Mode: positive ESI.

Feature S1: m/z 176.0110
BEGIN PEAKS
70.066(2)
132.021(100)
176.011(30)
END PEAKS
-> Mass differences fit CO2 to 132.021. Ranked ion formulas (unconfirmed): C6H7ClNO3+ 0.43. CE 27.5.

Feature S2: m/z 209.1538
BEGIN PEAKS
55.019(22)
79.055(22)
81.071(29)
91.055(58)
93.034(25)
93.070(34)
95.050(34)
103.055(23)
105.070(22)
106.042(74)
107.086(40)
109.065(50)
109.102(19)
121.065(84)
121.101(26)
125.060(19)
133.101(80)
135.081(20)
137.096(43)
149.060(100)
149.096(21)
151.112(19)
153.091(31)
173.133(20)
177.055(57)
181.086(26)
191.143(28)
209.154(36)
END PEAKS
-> Mass differences fit H2O to 191.143, 2 H2O to 173.133, C4H8 to 153.091. C13H21O2+; most likely C13H20O2 as [M+H]+. No structure assigned. CE 27.5.

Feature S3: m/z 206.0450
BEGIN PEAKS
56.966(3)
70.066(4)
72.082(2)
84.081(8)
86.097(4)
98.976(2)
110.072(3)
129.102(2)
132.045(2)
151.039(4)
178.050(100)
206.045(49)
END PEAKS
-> Mass differences fit CO to 178.050. [M+H]+ of C10H7NO4; best candidate, uncertain: xanthurenic acid, O=C(O)c1cc(O)c2cccc(O)c2n1. CE 27.5.
Possible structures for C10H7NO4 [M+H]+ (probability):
  0.62 xanthurenic acid, O=C(O)c1cc(O)c2cccc(O)c2n1
  0.04 6-hydroxykynurenic acid, O=C(O)c1cc(=O)c2cc(O)ccc2[nH]1
  0.03 (8-hydroxy-4-oxo-1H-quinolin-2-yl) formate, O=COc1cc(=O)c2cccc(O)c2[nH]1
  0.31 other

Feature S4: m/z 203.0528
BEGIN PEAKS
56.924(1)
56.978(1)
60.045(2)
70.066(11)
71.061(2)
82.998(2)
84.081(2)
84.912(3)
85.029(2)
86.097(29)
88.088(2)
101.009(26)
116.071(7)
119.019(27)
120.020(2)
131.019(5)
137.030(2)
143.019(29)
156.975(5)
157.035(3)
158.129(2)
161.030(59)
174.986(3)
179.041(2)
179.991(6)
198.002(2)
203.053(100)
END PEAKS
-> Unassigned. CE 27.5.

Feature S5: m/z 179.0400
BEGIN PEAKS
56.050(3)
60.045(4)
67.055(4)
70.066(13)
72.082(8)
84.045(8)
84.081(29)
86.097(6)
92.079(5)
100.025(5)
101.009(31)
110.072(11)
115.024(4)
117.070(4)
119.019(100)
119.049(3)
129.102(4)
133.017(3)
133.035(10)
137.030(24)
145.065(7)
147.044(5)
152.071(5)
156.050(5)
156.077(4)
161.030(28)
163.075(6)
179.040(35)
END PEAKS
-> Mass differences fit H2O to 161.030, C2H2O to 137.030, C2H4O2 to 119.019. CE 27.5.

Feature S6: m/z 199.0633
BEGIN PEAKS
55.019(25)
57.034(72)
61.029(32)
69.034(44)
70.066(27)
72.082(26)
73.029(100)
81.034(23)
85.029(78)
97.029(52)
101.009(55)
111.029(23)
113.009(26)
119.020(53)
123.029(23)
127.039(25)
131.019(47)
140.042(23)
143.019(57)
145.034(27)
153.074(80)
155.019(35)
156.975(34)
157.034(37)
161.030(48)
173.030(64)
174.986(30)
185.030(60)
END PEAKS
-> Unknown. CE 27.5.

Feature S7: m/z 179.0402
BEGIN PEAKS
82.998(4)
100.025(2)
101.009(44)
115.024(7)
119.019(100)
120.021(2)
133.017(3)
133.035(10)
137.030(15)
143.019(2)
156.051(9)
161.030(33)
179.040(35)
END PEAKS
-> Mass differences fit H2O to 161.030, C2H2O to 137.030, CH2O2 to 133.035, C2H4O2 to 119.019. CE 27.5.

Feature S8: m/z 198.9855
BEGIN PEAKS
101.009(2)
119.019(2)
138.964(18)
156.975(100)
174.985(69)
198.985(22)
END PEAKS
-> Likely inorganic or metal-containing ion. CE 27.5.

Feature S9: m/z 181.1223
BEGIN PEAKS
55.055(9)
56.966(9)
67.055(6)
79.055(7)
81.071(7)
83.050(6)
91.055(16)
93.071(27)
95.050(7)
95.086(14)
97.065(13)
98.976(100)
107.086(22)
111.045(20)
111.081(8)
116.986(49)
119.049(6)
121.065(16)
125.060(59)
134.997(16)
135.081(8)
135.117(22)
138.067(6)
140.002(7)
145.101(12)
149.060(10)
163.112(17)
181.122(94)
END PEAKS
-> Mass differences fit H2O to 163.112, 2 H2O to 145.101, CH2O2 to 135.117, C4H8 to 125.060. C11H17O2+; most likely C11H16O2 as [M+H]+. No structure assigned. CE 27.5.
Possible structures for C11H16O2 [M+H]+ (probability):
  0.09 Dihydroactinidiolide, CC1(C)CCCC2(C)OC(=O)C=C12
  0.07 4-(4-methylpent-3-enyl)-2,3-dihydropyran-6-one, CC(C)=CCCC1=CC(=O)OCC1
  0.05 3-hexyl-5-methylidenefuran-2-one, C=C1C=C(CCCCCC)C(=O)O1
  0.79 other

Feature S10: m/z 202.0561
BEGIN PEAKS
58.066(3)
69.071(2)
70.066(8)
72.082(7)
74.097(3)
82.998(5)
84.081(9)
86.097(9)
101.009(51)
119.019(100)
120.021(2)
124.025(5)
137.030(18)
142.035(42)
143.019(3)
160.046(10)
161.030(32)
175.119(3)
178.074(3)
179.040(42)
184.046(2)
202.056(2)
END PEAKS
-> Mass differences fit C2H4O2 to 142.035. CE 27.5.

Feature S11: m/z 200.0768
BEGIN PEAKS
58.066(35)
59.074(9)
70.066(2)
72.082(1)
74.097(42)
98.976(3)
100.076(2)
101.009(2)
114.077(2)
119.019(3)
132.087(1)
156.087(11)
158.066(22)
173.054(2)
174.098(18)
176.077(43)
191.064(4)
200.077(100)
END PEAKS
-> Mass differences fit C2H2O to 158.066, CO2 to 156.087. CE 27.5.

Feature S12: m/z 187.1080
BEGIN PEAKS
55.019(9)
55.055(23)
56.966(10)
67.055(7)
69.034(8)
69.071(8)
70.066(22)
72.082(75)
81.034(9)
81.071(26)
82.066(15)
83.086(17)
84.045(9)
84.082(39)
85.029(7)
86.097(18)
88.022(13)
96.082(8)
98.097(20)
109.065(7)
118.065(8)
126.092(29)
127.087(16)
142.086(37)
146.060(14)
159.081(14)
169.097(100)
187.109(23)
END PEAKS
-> Mass differences fit H2O to 169.097, CH3NO to 142.086, C2H4O2 to 127.087. C8H15N2O3+; most likely C8H14N2O3 as [M+H]+. No structure assigned. CE 27.5.
Possible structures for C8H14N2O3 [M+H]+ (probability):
  0.28 4-(5-methyl-2-oxoimidazolidin-4-yl)butanoic acid, CC1NC(=O)NC1CCCC(=O)O
  0.72 other

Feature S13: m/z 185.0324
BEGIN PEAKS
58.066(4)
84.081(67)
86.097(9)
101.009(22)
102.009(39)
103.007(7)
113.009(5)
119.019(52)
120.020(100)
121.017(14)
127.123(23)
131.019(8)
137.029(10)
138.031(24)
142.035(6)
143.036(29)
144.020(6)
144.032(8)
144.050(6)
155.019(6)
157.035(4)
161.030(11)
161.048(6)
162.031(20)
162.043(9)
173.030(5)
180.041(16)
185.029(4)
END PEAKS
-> Mass differences fit CH4S to 137.029, CH2O2 + H2O to 121.017. By mass alone: 138.031 C5H4N3O2+. CE 27.5.

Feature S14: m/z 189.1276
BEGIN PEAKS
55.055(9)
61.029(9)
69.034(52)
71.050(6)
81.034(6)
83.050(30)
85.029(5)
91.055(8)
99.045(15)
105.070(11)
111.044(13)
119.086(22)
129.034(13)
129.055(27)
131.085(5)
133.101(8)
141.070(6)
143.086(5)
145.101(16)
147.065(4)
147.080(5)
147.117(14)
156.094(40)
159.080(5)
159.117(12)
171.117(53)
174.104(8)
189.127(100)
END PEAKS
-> Mass differences fit H2O to 171.117, CH2O to 159.117, C2H2O to 147.117. Fragments: 171.117 C13H15+, 119.086 C9H11+, 83.050 C5H7O+, 69.034 C4H5O+. Ion formula probably C13H17O+. CE 27.5.

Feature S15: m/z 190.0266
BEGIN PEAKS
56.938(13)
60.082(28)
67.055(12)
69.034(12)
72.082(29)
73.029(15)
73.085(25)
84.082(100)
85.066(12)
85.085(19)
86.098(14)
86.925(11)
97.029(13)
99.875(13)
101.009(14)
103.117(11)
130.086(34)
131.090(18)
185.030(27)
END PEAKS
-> By mass alone: 97.029 C5H5O2+, 73.029 C3H5O2+, 69.034 C4H5O+. CE 27.5.

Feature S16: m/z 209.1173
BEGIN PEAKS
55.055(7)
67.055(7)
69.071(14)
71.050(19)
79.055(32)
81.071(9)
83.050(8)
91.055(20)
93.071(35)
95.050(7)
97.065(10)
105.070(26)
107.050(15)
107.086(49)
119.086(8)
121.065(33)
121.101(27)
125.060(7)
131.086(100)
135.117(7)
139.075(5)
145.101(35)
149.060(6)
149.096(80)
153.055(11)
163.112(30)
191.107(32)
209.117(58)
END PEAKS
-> Mass differences fit H2O to 191.107, CH2O2 to 163.112, C2H4O2 to 149.096, CH2O2 + H2O to 145.101. Tentatively 12-hydroxyjasmonic acid, O=C(O)CC1CCC(=O)C1CC=CCCO or a related isomer (C12H18O4, [M+H-H2O]+). CE 27.5.
Possible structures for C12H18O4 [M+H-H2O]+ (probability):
  0.23 12-hydroxyjasmonic acid, O=C(O)CC1CCC(=O)C1CC=CCCO
  0.06 4'-hydroxyjasmonic acid, CC(O)C=CCC1C(=O)CCC1CC(=O)O
  0.71 other

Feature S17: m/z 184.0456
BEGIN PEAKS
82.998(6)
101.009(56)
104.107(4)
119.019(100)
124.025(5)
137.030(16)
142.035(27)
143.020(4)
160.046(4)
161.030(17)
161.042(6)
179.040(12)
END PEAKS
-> Likely magnesium adduct ion: MgC6H10NO4+. CE 27.5.

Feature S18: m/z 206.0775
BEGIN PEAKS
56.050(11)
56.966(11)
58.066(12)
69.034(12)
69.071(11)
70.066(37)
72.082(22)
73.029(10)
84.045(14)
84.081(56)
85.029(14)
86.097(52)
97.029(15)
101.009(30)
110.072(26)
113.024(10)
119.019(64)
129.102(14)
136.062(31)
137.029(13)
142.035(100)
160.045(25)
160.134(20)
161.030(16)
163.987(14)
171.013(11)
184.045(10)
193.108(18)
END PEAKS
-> By mass alone: 136.062 C5H6N5+, 97.029 C5H5O2+, 86.097 C5H12N+, 84.081 C5H10N+, 84.045 C4H6NO+. Commonly read as 136.062 (protonated adenine), 86.097 (leucine or isoleucine immonium), 84.081 (lysine or pipecolate immonium), though other structures fit. CE 27.5.

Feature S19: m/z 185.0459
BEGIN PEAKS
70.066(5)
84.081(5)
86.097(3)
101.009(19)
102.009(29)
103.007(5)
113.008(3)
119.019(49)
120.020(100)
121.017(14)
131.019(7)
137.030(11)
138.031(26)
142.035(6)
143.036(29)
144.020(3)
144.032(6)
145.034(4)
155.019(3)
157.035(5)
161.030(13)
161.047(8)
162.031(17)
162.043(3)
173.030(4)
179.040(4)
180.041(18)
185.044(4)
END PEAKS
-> Mass differences fit C2H2O to 143.036. CE 27.5.

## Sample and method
Species named by the depositors: Bassia scoparia
Mass spectrometer: Q Exactive
Title: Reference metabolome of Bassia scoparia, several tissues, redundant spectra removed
